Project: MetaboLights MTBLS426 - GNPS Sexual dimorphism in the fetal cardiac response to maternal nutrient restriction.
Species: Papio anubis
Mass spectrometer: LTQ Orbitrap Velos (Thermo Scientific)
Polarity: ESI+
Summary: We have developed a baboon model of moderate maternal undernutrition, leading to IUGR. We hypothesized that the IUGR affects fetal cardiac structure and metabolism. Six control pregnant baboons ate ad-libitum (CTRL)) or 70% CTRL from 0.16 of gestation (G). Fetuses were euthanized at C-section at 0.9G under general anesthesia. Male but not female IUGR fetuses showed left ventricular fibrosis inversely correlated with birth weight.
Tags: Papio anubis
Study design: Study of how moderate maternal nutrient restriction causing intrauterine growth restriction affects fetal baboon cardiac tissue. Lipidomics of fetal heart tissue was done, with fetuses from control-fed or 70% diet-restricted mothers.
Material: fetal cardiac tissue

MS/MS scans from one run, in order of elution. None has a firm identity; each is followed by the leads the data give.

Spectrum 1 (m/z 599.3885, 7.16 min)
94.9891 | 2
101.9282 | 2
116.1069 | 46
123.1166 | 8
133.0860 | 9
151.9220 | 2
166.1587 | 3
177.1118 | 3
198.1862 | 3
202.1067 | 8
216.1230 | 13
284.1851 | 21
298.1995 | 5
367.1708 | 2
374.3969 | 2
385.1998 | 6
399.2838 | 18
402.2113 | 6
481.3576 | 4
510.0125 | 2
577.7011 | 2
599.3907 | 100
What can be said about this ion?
By mass alone: 166.1587 C11H20N+, 133.0860 C6H13O3+, 123.1166 C9H15+, 116.1069 C6H14NO+. Tentative formulas, best first: C31H55N2O9+ 0.38.

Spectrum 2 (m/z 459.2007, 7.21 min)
91.0539 | 2
105.0696 | 9 "C8H9+"
111.0438 | 5 "C6H7O2+"
119.0855 | 3
121.1009 | 4 "C9H13+"
129.0546 | 2
133.0647 | 100 "C9H9O+"
135.0804 | 39 "C9H11O+"
147.0440 | 10 "C9H7O2+"
147.0805 | 15 "C10H11O+"
149.0597 | 22 "C9H9O2+"
151.0762 | 3
163.0758 | 3
165.0916 | 4 "C10H13O2+"
179.0696 | 7 "C10H11O3+"
284.3514 | 2
353.1018 | 2
443.7857 | 2
What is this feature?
Ion formula probably C25H31O8+. Confidence 0.65.

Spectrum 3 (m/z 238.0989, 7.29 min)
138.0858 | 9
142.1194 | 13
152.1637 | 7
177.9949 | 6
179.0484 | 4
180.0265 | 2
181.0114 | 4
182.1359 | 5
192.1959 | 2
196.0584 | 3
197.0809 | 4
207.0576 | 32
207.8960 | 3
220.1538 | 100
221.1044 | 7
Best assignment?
The ion is C13H17ClNO+. A better scan would help confirm this. Much of the strong signal is not assigned to this ion.

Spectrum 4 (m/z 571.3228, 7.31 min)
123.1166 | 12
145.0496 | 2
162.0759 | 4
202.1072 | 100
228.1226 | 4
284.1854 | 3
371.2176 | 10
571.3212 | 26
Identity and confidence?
By mass alone: 123.1166 C9H15+. Tentative formulas, best first: C28H47N2O10+ 0.12.

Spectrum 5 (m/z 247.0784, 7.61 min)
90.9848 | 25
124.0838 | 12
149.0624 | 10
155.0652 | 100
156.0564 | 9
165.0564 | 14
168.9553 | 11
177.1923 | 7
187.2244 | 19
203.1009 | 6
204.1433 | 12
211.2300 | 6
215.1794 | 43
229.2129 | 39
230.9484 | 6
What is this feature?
The ion is C14H15O2S+. A better scan would help confirm this. Much of the strong signal is not assigned to this ion.

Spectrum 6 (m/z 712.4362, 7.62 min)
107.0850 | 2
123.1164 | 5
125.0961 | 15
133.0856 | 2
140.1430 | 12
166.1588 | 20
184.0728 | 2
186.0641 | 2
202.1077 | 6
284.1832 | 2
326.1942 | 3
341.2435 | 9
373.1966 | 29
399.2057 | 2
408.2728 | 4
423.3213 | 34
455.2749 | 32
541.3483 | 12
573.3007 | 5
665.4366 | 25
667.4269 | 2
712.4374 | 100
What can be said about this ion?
By mass alone: 166.1588 C11H20N+, 140.1430 C9H18N+, 125.0961 C8H13O+, 123.1164 C9H15+, 107.0850 C8H11+. Tentative formulas, best first: C34H67NO12P+ 0.29; C36H62N3O11+ 0.23.

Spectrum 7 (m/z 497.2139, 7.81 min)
109.1193 | 1
111.9040 | 1
171.8374 | 1
184.1313 | 1
206.2390 | 1
232.1821 | 1
264.8549 | 1
328.9439 | 1
328.9889 | 1
422.1701 | 16
423.1756 | 2
465.1883 | 11 "C25H30NaO7+ (CH4O lost)"
466.1910 | 3
467.2017 | 2 "C25H32NaO7+ (CH2O lost)"
497.2145 | 100 "C26H34NaO8+ precursor"
Best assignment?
Ion C26H34NaO8+, likely [M+Na]+ of C26H34O8; structure open. Confidence 0.73.

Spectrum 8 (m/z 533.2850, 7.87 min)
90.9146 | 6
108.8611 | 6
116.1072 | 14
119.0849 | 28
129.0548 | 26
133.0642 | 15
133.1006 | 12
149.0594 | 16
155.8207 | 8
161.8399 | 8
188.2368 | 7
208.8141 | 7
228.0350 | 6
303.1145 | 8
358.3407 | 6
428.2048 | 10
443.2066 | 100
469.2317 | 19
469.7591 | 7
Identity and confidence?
By mass alone: 133.1006 C10H13+, 129.0548 C6H9O3+, 119.0849 C9H11+, 116.1072 C6H14NO+. Tentative formulas, best first: C28H41N2O8+ 0.35.

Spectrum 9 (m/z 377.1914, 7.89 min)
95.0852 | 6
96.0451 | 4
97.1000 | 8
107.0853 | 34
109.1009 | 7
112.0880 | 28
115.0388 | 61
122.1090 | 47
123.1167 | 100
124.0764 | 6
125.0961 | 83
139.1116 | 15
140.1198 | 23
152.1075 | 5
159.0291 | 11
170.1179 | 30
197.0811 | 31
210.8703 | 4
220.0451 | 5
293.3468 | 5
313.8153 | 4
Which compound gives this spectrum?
By mass alone: 170.1179 C9H16NO2+, 152.1075 C9H14NO+, 139.1116 C9H15O+, 125.0961 C8H13O+, 124.0764 C7H10NO+, 123.1167 C9H15+, 115.0388 C5H7O3+, 109.1009 C8H13+, 107.0853 C8H11+, 95.0852 C7H11+. Tentative formulas, best first: C16H29N2O8+ 0.26.

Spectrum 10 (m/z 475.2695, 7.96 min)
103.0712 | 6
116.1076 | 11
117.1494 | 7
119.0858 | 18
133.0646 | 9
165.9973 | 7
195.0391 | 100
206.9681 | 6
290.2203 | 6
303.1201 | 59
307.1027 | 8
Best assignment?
By mass alone: 119.0858 C9H11+, 116.1076 C6H14NO+.

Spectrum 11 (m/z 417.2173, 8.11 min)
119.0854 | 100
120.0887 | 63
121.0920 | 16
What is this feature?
By mass alone: 119.0854 C9H11+. Tentative formulas, best first: C26H29N2O3+ 0.15.

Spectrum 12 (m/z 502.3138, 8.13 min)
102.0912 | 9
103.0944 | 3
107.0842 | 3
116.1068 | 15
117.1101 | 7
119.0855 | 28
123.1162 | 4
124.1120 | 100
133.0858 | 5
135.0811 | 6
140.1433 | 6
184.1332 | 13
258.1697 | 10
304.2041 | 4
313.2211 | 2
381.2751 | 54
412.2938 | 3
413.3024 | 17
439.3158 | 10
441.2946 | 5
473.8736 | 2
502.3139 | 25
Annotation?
By mass alone: 140.1433 C9H18N+, 135.0811 C9H11O+, 133.0858 C6H13O3+, 124.1120 C8H14N+, 119.0855 C9H11+, 116.1068 C6H14NO+, 102.0912 C5H12NO+. Tentative formulas, best first: C22H49NO9P+ 0.31.

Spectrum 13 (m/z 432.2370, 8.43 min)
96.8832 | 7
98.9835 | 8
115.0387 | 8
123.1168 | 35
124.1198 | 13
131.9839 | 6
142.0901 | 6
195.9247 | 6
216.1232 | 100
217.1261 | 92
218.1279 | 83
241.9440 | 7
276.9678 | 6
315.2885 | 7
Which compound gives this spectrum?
By mass alone: 123.1168 C9H15+, 115.0387 C5H7O3+.

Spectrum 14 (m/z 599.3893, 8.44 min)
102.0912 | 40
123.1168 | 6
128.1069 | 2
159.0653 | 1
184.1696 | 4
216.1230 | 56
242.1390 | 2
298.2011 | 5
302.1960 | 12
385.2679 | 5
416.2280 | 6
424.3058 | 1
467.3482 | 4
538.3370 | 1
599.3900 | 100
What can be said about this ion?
Tentative formulas, best first: C31H55N2O9+ 0.65. Under C31H55N2O9+: main product ions: 467.3482 C26H47N2O5+, 416.2280 C20H34NO8+, 385.2679 C20H37N2O5+, 302.1960 C15H28NO5+, 298.2011 C16H28NO4+, 242.1390 C12H20NO4+, 216.1230 C10H18NO4+, 184.1696 C11H22NO+, 128.1069 C7H14NO+, 123.1168 C9H15+, 102.0912 C5H12NO+.

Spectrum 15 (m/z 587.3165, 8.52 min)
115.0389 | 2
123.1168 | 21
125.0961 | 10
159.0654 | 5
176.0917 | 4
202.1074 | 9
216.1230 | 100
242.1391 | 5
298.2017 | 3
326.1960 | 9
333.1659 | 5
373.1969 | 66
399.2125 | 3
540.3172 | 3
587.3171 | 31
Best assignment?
By mass alone: 125.0961 C8H13O+, 123.1168 C9H15+. Tentative formulas, best first: C28H47N2O11+ 0.35.

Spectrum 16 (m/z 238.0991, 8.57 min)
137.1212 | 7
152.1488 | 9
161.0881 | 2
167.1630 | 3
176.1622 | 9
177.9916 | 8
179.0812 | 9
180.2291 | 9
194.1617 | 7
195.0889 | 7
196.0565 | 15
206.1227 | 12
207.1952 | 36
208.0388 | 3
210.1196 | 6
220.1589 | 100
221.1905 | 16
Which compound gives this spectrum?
The ion is C13H17ClNO+. A better scan would help confirm this. Much of the strong signal is not assigned to this ion.

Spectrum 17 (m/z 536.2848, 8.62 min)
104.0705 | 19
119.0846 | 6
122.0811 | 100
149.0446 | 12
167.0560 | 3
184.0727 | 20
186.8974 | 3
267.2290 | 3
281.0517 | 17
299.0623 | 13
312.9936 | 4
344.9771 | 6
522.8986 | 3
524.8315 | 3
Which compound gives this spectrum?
By mass alone: 122.0811 C4H12NO3+, 104.0705 C4H10NO2+. Tentative formulas, best first: C28H42NO9+ 0.46.

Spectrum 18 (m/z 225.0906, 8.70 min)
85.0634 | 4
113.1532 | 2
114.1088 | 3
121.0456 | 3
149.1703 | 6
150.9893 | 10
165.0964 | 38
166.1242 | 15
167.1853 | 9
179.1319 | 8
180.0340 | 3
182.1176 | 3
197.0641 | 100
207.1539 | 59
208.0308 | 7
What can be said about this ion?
The ion is C15H13O2+. A better scan would help confirm this. Much of the strong signal is not assigned to this ion.

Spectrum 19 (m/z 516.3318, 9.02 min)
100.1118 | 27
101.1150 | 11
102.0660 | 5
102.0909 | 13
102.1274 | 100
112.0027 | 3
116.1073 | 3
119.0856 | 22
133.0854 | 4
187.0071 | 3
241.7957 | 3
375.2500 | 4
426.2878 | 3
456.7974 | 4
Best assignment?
By mass alone: 119.0856 C9H11+, 102.1274 C6H16N+, 102.0660 C3H8N3O+, 100.1118 C6H14N+.

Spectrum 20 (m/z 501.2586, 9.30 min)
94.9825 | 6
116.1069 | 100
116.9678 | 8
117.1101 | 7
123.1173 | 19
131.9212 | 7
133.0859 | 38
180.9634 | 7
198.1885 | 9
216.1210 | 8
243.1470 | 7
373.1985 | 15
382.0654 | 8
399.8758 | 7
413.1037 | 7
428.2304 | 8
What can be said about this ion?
By mass alone: 133.0859 C6H13O3+, 123.1173 C9H15+, 116.1069 C6H14NO+.

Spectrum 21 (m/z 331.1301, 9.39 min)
98.9835 | 3
101.0595 | 6 "C5H9O2+"
139.1119 | 2
175.0152 | 100 "C6H8O4P+"
181.0265 | 3
227.0463 | 8 "C10H12O4P+"
231.0780 | 25 "C10H16O4P+"
275.0678 | 23 "C11H16O6P+ (C4H8 lost)"
331.1300 | 97 "C15H24O6P+ precursor"
Which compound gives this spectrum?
Ion formula probably C15H24O6P+. Confidence 0.50.
Possible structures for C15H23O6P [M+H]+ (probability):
- CCCCOP(=O)(OCC1(CO)COC1)Oc1ccccc1 (in silico) (15%)
- none of these (85%)

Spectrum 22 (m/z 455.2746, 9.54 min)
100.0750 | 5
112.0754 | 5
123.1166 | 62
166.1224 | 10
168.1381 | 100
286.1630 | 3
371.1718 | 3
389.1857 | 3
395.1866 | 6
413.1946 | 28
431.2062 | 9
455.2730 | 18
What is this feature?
By mass alone: 168.1381 C10H18NO+, 166.1224 C10H16NO+, 123.1166 C9H15+. Tentative formulas, best first: C23H39N2O7+ 0.34.
